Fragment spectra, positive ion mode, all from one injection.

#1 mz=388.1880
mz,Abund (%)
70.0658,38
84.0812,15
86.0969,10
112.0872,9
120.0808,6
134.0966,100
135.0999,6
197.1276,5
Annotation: By mass alone: 134.0966 C9H12N+, 120.0808 C8H10N+, 112.0872 C5H10N3+, 86.0969 C5H12N+, 84.0812 C5H10N+, 70.0658 C4H8N+. It comes off at 3.3 min.

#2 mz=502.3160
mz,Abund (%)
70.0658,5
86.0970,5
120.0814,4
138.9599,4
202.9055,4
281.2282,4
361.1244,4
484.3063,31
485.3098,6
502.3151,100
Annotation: Ion formula probably C29H44NO6+. Estimated probability 0.56. It comes off at 3.7 min.
Peak formulas, by exact mass: 70.0658: C4H8N+ | 86.0970: C5H12N+ | 120.0814: C8H10N+ | 484.3063: C29H42NO5+ loss of H2O | 502.3151: precursor

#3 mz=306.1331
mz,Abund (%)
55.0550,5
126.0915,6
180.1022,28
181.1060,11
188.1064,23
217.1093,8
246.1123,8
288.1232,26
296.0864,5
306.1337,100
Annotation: Ion formula probably C16H20NO5+. Estimated probability 0.81. It comes off at 4.2 min.
Peak formulas, by exact mass: 55.0550: C4H7+ | 126.0915: C7H12NO+ loss of C9H8O4 | 180.1022: C10H14NO2+ loss of C6H6O3 | 217.1093: C13H15NO2+• | 246.1123: C14H16NO3+ loss of C2H4O2 | 288.1232: C16H18NO4+ loss of H2O | 306.1337: precursor

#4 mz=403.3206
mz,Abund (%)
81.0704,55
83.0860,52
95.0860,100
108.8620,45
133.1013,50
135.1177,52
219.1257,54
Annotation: Ion formula probably C26H43O3+. Estimated probability 0.72. It comes off at 4.3 min.
Peak formulas, by exact mass: 81.0704: C6H9+ | 83.0860: C6H11+ | 95.0860: C7H11+ | 133.1013: C10H13+ | 135.1177: C10H15+

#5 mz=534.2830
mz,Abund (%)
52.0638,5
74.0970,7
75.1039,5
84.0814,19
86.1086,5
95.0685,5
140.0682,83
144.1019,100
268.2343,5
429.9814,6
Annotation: By mass alone: 84.0814 C5H10N+, 74.0970 C4H12N+. It comes off at 4.5 min.

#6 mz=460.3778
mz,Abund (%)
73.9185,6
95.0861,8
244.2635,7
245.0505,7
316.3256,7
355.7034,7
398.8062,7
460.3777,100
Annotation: Ion formula C29H50NO3+; adduct and structure open. It comes off at 4.9 min.

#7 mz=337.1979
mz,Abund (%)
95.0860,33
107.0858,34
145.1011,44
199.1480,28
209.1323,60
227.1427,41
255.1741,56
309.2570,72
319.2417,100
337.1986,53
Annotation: By mass alone: 145.1011 C11H13+, 107.0858 C8H11+, 95.0860 C7H11+. It comes off at 5.4 min.

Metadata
Source: Rattus norvegicus
Mass spectrometer: Q Exactive
Preparation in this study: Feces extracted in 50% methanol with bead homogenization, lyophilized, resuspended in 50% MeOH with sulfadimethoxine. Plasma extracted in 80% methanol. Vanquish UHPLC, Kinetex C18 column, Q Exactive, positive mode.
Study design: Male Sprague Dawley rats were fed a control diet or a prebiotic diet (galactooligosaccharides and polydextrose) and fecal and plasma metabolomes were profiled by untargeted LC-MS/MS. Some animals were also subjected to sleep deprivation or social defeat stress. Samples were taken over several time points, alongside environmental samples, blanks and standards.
Treatment: control diet
Material: feces
Method: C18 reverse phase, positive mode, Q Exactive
Time: time point 1
Extract: methanol-water methanol-water (1:1)
Latitude and longitude as deposited: 42.06 N, 87.67 W
Strain: Sprague Dawley
Dataset: ONR Primary - Stool and Plasma
